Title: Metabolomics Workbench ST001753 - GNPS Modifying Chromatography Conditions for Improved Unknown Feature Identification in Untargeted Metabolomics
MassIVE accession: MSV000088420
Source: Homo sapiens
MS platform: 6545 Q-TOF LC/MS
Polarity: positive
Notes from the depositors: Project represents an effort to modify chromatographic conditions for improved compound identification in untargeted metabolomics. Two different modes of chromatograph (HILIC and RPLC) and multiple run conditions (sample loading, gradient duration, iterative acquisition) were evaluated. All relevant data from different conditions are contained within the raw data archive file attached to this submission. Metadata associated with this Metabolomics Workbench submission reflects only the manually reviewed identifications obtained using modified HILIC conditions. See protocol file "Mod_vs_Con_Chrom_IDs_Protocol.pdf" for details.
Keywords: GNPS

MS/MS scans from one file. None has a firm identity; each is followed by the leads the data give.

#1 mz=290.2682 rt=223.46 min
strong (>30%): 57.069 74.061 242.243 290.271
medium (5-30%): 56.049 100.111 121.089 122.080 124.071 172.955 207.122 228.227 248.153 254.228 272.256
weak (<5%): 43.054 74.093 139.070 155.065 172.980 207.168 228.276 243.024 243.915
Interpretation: Ion formula C16H36NO3+; adduct and structure open. A better scan would help confirm this.

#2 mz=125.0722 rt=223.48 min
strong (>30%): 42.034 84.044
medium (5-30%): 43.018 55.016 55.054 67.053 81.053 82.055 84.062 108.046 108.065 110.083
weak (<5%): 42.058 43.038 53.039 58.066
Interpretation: Small ions: 84.044 C4H6NO+, 55.054 C4H7+, 43.018 C2H3O+, 42.034 C2H4N+. Often a marker: 84.044 (glutamate or glutamine fragment); isomers are possible.

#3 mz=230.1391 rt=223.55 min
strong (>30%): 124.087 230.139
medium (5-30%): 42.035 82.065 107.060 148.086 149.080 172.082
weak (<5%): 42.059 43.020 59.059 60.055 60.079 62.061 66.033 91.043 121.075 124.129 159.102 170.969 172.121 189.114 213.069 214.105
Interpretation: Ion formula C12H16N5+; adduct and structure open. A better scan would help confirm this.
Peak assignments: 230.139: precursor | 189.114: C10H13N4+ (C2H3N lost) | 148.086: C8H10N3+ (C4H6N2 lost) | 124.087: C6H10N3+ | 107.060: C6H7N2+ | 82.065: C5H8N+

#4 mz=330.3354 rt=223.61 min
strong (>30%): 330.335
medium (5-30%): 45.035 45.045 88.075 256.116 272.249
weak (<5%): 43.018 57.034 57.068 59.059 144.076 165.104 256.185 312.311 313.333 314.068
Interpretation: Small ions: 88.075 C4H10NO+, 57.034 C3H5O+, 43.018 C2H3O+.

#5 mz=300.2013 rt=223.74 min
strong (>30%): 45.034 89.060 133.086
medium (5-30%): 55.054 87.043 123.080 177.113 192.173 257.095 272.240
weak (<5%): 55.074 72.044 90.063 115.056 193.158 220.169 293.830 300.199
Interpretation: Likely Hexaethylene glycol, OCCOCCOCCOCCOCCOCCO (C12H26O7, [M+NH4]+).
Peak assignments: 300.199: precursor | 133.086: C6H13O3+ (piece *CCOCCOCCO) | 123.080: C8H11O+ | 89.060: C4H9O2+ (piece *CCOCCO) | 87.043: C4H7O2+ | 55.054: C4H7+ | 45.034: C2H5O+
Chance of each structure for C12H26O7 [M+NH4]+: 0.88 Hexaethylene glycol, OCCOCCOCCOCCOCCOCCO | 0.12 something else

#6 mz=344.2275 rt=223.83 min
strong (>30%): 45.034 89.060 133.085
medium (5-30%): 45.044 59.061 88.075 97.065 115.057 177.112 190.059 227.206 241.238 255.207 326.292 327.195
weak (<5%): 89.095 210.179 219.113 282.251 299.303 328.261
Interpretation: Tentatively heptaethylene glycol, OCCOCCOCCOCCOCCOCCOCCO (C14H30O8, [M+NH4]+). This spectrum alone may not be enough to confirm it.
Peak assignments: 177.112: C8H17O4+ | 133.085: C6H13O3+ | 97.065: C6H9O+ | 89.060: C4H9O2+ | 45.034: C2H5O+
Chance of each structure for C14H30O8 [M+NH4]+: 0.55 heptaethylene glycol, OCCOCCOCCOCCOCCOCCOCCO | 0.45 something else

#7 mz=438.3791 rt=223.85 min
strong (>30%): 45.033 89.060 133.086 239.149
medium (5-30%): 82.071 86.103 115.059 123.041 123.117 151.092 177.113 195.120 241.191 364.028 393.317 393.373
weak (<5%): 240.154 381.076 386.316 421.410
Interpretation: Small ions: 133.086 C6H13O3+, 123.117 C9H15+, 89.060 C4H9O2+, 45.033 C2H5O+. Often a marker: 133.086 (polyethylene glycol unit), 89.060 (polyethylene glycol unit); isomers are possible.

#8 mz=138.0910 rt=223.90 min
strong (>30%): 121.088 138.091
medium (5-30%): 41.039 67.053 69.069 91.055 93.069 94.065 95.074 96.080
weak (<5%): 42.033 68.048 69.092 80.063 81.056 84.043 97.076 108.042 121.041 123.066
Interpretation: Likely formula C8H11NO ([M+H]+, ion C8H12NO+).
Peak assignments: 138.091: precursor | 121.088: C8H11N+• | 96.080: C6H10N+ (C2H2O lost) | 94.065: C6H8N+ (C2H4O lost) | 93.069: C7H9+ (CH3NO lost) | 91.055: C7H7+ (CH5NO lost) | 84.043: C4H6NO+ (C4H6 lost) | 41.039: C3H5+ (C5H7NO lost)
Chance of each structure: 0.25 2,4,6-Trimethylpyridine 1-oxide, Cc1cc(C)[n+]([O-])c(C)c1 as [M+H]+ | 0.13 1-hydroxy-2,4,5-trimethylpyridin-1-ium, Cc1cc(C)[n+](O)cc1C as [M]+ | 0.09 1-hydroxy-2,3,6-trimethylpyridin-1-ium, Cc1ccc(C)[n+](O)c1C as [M]+ | 0.07 1-hydroxy-2,3,4-trimethylpyridin-1-ium, Cc1cc[n+](O)c(C)c1C as [M]+ | 0.04 2,3,5-trimethyl-1-oxidopyridin-1-ium, Cc1cc(C)c(C)[n+]([O-])c1 as [M+H]+ | 0.42 something else

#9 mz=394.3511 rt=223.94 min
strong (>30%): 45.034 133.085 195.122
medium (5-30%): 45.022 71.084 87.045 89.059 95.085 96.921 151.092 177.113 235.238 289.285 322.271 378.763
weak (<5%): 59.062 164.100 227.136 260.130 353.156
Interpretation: Tentatively 2-[2-[2-(2-tridecan-7-yloxyethoxy)ethoxy]ethoxy]ethanol, CCCCCCC(CCCCCC)OCCOCCOCCOCCO or a related isomer (C21H44O5, [M+NH4]+).
Peak assignments: 195.122: C8H19O5+ | 95.085: C7H11+ | 45.034: C2H5O+
Chance of each structure for C21H44O5 [M+NH4]+: 0.30 2-[2-[2-(2-tridecoxyethoxy)ethoxy]ethoxy]ethanol, CCCCCCCCCCCCCOCCOCCOCCOCCO | 0.03 2-[2-[2-(2-tridecan-7-yloxyethoxy)ethoxy]ethoxy]ethanol, CCCCCCC(CCCCCC)OCCOCCOCCOCCO | 0.03 CCCCCCCCCCCC(C)OCCOCCOCCOCCO (in silico) | 0.64 something else

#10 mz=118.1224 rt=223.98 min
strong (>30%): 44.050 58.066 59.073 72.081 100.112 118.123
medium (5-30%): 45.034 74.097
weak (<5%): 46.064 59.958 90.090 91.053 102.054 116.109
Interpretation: Likely N,N-Diethylethanolamine, CCN(CC)CCO (C6H15NO, [M+H]+).
Peak assignments: 118.123: precursor | 100.112: C6H14N+ (H2O lost) | 74.097: C4H12N+ (C2H4O lost) | 72.081: C4H10N+ (C2H6O lost) | 58.066: C3H8N+ (C3H8O lost) | 45.034: C2H5O+ (C4H11N lost) | 44.050: C2H6N+ (C4H10O lost)
Chance of each structure for C6H15NO [M+H]+: 0.80 N,N-Diethylethanolamine, CCN(CC)CCO | 0.20 something else

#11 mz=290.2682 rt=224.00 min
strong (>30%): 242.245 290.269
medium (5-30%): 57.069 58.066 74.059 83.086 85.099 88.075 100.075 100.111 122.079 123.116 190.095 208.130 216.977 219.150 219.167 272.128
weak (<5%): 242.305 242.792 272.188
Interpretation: Likely formula C16H35NO3 ([M+H]+, ion C16H36NO3+). Much of the strong signal is not assigned to this ion.

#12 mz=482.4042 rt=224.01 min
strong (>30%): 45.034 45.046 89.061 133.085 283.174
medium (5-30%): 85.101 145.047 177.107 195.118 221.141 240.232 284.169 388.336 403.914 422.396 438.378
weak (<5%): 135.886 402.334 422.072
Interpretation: Likely formula C25H52O7 ([M+NH4]+, ion C25H56NO7+). Likely class: Organooxygen compounds.
Peak assignments: 284.169: C11H26NO7+ | 283.174: C12H27O7+ | 240.232: C15H30NO+ | 85.101: C6H13+ | 45.034: C2H5O+
Chance of each structure for C25H52O7 [M+NH4]+: 0.12 CCCCCCCCCCCCCOCCOCCOCCOCCOCCOCCO | 0.07 CCCCCCCCCCCC(C)OCCOCCOCCOCCOCCOCCO (in silico) | 0.81 something else

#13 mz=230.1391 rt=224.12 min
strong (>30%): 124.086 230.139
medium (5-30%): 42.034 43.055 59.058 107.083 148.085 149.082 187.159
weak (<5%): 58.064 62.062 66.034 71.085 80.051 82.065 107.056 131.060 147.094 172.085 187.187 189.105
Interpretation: Ion formula C12H16N5+; adduct and structure open. A better scan would help confirm this.
Peak assignments: 230.139: precursor | 149.082: C7H9N4+ (C5H7N lost) | 131.060: C8H7N2+ (C4H9N3 lost) | 124.086: C6H10N3+ | 82.065: C5H8N+ | 71.085: C5H11+ | 66.034: C4H4N+ | 58.064: C3H8N+ | 43.055: C3H7+ | 42.034: C2H4N+

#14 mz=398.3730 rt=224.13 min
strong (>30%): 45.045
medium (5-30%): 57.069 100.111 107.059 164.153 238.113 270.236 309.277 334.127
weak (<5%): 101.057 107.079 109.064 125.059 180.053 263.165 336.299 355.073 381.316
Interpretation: Small ions: 100.111 C6H14N+, 57.069 C4H9+. Tentative formulas, best first: C23H48N3O2+ 0.31.

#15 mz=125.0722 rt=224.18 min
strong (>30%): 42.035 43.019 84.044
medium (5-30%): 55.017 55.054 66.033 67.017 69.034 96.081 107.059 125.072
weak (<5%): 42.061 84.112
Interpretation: Small ions: 55.054 C4H7+, 55.017 C3H3O+, 43.019 C2H3O+, 42.035 C2H4N+.

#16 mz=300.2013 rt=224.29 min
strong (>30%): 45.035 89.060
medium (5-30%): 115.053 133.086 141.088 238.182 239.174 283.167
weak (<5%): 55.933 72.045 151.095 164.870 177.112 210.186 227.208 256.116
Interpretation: Likely Hexaethylene glycol, OCCOCCOCCOCCOCCOCCO (C12H26O7, [M+NH4]+).
Peak assignments: 151.095: C6H15O4+ (piece *OCCOCCOCCO) | 133.086: C6H13O3+ (piece *CCOCCOCCO) | 115.053: C9H7+ | 89.060: C4H9O2+ (piece *CCOCCO) | 45.035: C2H5O+
Chance of each structure for C12H26O7 [M+NH4]+: 0.89 Hexaethylene glycol, OCCOCCOCCOCCOCCOCCO | 0.11 something else
